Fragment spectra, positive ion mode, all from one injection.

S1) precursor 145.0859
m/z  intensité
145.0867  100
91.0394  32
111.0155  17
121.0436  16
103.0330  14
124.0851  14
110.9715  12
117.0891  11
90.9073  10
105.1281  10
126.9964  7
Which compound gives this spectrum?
Best ion formula, uncertain: C7H13O3+. RT 0.8 min.

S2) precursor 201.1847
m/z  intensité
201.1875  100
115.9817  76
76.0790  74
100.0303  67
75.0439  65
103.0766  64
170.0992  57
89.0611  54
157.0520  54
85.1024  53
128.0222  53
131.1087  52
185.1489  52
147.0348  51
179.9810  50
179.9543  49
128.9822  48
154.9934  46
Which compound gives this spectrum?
Low-mass fragments fit 103.0766 C5H11O2+, 85.1024 C6H13+, 75.0439 C3H7O2+. RT 0.9 min.

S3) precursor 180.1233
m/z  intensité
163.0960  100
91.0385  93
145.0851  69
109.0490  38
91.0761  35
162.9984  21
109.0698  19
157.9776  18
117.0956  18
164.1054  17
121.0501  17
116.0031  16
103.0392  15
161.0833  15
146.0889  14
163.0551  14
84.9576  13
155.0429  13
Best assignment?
Best ion formula, uncertain: C7H18NO4+. RT 0.9 min.
Annotated peaks: 91.0385 C3H7O3+ (loss of C4H11NO) | 91.0761 C4H11O2+ (loss of C3H7NO2) | 103.0392 C4H7O3+ (loss of C3H11NO) | 109.0490 C3H9O4+ (loss of C4H9N) | 121.0501 C4H9O4+ (loss of C3H9N) | 145.0851 C7H13O3+ (loss of H2O + NH3) | 163.0960 C7H15O4+ (loss of NH3)

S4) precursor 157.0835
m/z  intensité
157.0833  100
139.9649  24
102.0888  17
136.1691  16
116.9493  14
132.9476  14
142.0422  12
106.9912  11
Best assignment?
Best ion formula, uncertain: C6H14NaO3+. Another ion of the same compound would help confirm this. RT 0.9 min.

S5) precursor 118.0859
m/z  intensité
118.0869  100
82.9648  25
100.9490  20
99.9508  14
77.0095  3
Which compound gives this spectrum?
Best ion formula, uncertain: C5H12NO2+. A better scan would help confirm this. RT 1.2 min.

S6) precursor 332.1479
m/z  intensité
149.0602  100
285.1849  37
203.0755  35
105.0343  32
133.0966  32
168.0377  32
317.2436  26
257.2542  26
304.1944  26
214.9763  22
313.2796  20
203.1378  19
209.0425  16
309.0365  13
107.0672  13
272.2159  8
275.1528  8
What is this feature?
Best ion formula, uncertain: C18H22NO5+. A better scan would help confirm this. Some main peaks are unassigned, so the spectrum may be mixed. RT 1.3 min.

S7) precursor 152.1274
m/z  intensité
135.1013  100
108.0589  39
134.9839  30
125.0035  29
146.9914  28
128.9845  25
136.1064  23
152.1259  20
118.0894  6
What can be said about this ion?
Ion formula C6H18NO3+; adduct and structure open. A better scan would help confirm this. RT 1.3 min.

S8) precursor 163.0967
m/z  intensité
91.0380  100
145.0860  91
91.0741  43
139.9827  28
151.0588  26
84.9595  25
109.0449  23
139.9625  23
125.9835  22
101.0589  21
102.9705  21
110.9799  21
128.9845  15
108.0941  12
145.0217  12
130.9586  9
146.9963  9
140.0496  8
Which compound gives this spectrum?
Likely formula C7H14O4 ([M+H]+, ion C7H15O4+). RT 1.4 min.
Annotated peaks: 91.0380 C3H7O3+ (loss of C4H8O) | 91.0741 C4H11O2+ (loss of C3H4O2) | 101.0589 C5H9O2+ (loss of C2H6O2) | 145.0860 C7H13O3+ (loss of H2O)
Possible structures for C7H14O4 [M+H]+ (probability): 1-butyrylglycerol, CCCC(=O)OCC(O)CO: 12% | 2(S)-3'-hydroxybutan-2'-yl 2-hydroxypropanoate, CC(O)C(=O)OC(C)C(C)O: 4% | none of these: 84%

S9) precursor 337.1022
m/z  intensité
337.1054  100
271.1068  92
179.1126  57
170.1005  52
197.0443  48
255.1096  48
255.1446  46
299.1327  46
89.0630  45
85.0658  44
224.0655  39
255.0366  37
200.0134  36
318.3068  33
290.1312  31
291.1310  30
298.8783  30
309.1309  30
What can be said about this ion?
Best ion formula, uncertain: C18H18NaO5+. Another ion of the same compound would help confirm this. Some main peaks are unassigned, so the spectrum may be mixed. RT 1.4 min.

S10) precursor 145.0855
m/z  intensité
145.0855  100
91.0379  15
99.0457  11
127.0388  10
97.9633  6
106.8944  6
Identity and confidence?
Likely formula C7H12O3 ([M+H]+, ion C7H13O3+). RT 1.4 min.

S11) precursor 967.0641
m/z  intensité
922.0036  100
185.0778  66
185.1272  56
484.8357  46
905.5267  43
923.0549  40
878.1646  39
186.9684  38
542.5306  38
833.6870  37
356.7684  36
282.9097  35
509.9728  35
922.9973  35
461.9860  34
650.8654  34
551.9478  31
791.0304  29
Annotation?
Losses from the precursor: C2H7N to 922.0036, C6H8O6 to 791.0304. RT 1.4 min.

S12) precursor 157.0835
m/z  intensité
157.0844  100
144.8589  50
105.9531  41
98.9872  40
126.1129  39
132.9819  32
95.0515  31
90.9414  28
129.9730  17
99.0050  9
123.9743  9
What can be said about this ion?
Best ion formula, uncertain: C6H14NaO3+. Another ion of the same compound would help confirm this. Some main peaks are unassigned, so the spectrum may be mixed. RT 1.9 min.

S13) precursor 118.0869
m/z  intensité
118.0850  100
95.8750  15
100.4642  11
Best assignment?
Ion formula C5H12NO2+; adduct and structure open. A better scan would help confirm this. RT 2.2 min.

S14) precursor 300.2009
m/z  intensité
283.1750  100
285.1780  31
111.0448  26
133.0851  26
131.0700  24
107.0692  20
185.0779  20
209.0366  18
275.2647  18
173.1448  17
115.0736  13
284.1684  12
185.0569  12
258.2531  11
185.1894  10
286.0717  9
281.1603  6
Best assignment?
[M+NH4]+ of C12H26O7, probably Hexaethylene glycol, OCCOCCOCCOCCOCCOCCO. Likely class: Organooxygen compounds. A better scan would help confirm this. RT 2.2 min.
Annotated peaks: 107.0692 C4H11O3+ from *OCCOCCO | 111.0448 C6H7O2+ | 131.0700 C6H11O3+ | 133.0851 C6H13O3+ from *CCOCCOCCO | 283.1750 C12H27O7+ (loss of NH3) | 284.1684 C11H26NO7+ (loss of CH4)
Possible structures for C12H26O7 [M+NH4]+ (probability): Hexaethylene glycol, OCCOCCOCCOCCOCCOCCO: 87% | none of these: 13%

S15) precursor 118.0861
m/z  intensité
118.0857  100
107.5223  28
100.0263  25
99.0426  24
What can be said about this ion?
Best ion formula, uncertain: C5H12NO2+. A better scan would help confirm this. RT 2.2 min.

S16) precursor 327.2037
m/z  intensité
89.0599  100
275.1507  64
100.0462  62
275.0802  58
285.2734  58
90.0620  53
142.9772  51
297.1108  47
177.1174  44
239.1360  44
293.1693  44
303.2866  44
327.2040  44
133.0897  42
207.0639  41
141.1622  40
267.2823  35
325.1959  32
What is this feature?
Ion formula C14H31O8+; adduct and structure open. A better scan would help confirm this. Some main peaks are unassigned, so the spectrum may be mixed. RT 2.4 min.

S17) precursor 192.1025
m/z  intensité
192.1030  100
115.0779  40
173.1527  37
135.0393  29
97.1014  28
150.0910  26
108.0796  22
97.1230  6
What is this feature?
Best ion formula, uncertain: C11H14NO2+. The call may need more than this one scan. RT 2.4 min.

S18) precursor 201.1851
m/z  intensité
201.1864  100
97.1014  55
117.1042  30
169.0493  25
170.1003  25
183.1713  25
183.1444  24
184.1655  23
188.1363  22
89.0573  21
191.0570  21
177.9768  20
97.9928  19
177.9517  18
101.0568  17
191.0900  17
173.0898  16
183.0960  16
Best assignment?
Best ion formula, uncertain: C12H25O2+. Some main peaks are unassigned, so the spectrum may be mixed. RT 2.6 min.

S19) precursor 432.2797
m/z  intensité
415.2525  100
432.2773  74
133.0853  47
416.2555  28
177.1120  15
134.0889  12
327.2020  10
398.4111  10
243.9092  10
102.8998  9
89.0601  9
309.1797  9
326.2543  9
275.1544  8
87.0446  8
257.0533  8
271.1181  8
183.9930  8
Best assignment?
Best ion formula, uncertain: C18H42NO10+. Another ion of the same compound would help confirm this. RT 2.6 min.
Annotated peaks: 87.0446 C4H7O2+ | 89.0601 C4H9O2+ | 133.0853 C6H13O3+ | 177.1120 C8H17O4+ | 327.2020 C14H31O8+ | 415.2525 C18H39O10+ (loss of NH3) | 432.2773 precursor

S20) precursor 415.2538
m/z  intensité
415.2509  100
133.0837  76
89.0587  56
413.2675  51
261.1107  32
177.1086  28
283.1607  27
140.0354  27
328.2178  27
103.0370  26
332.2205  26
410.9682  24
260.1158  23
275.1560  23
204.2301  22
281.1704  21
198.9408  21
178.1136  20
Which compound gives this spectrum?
Ion formula C18H39O10+; adduct and structure open. A better scan would help confirm this. Some main peaks are unassigned, so the spectrum may be mixed. RT 2.6 min.

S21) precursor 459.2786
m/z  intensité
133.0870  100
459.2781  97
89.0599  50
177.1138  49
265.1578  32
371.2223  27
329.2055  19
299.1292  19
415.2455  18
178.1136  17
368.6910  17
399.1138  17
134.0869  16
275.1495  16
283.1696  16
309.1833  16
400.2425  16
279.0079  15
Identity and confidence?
[M+H]+ of C20H42O11, probably decaethylene glycol, OCCOCCOCCOCCOCCOCCOCCOCCOCCOCCO. Some main peaks are unassigned, so the spectrum may be mixed. RT 2.7 min.

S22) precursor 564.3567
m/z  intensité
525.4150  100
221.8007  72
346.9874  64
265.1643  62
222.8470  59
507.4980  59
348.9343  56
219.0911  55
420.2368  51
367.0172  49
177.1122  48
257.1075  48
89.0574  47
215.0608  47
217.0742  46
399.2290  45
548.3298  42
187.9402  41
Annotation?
Best ion formula, uncertain: C24H54NO13+. A better scan would help confirm this. Some main peaks are unassigned, so the spectrum may be mixed. RT 2.8 min.

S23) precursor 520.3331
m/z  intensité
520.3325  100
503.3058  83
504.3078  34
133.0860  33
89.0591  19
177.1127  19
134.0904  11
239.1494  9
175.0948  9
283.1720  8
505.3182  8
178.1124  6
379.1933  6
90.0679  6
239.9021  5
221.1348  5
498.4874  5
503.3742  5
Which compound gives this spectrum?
[M+NH4]+ of C22H46O12, probably undecaethylene glycol, OCCOCCOCCOCCOCCOCCOCCOCCOCCOCCOCCO. RT 2.8 min.
Annotated peaks: 89.0591 C4H9O2+ from *CCOCCO | 133.0860 C6H13O3+ from *CCOCCOCCO | 175.0948 C8H15O4+ | 177.1127 C8H17O4+ from *CCOCCOCCOCCO | 239.1494 C10H23O6+ from *OCCOCCOCCOCCOCCO | 503.3058 C22H47O12+ (loss of NH3) | 520.3325 precursor
Possible structures for C22H46O12 [M+NH4]+ (probability): undecaethylene glycol, OCCOCCOCCOCCOCCOCCOCCOCCOCCOCCOCCO: 81% | none of these: 19%

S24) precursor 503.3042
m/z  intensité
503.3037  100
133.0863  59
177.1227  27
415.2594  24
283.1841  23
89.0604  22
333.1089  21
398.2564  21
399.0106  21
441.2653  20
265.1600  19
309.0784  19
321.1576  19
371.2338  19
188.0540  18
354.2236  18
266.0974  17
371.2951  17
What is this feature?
Ion formula C22H47O12+; adduct and structure open. A better scan would help confirm this. Some main peaks are unassigned, so the spectrum may be mixed. RT 2.9 min.

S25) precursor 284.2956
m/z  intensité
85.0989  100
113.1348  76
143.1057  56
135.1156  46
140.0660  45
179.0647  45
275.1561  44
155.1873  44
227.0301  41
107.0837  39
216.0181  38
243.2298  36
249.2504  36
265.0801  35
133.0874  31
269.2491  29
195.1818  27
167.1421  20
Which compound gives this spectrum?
Best ion formula, uncertain: C18H38NO+. A better scan would help confirm this. Some main peaks are unassigned, so the spectrum may be mixed. RT 2.9 min.

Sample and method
Species named by the depositors: Homo sapiens
MS platform: maXis
This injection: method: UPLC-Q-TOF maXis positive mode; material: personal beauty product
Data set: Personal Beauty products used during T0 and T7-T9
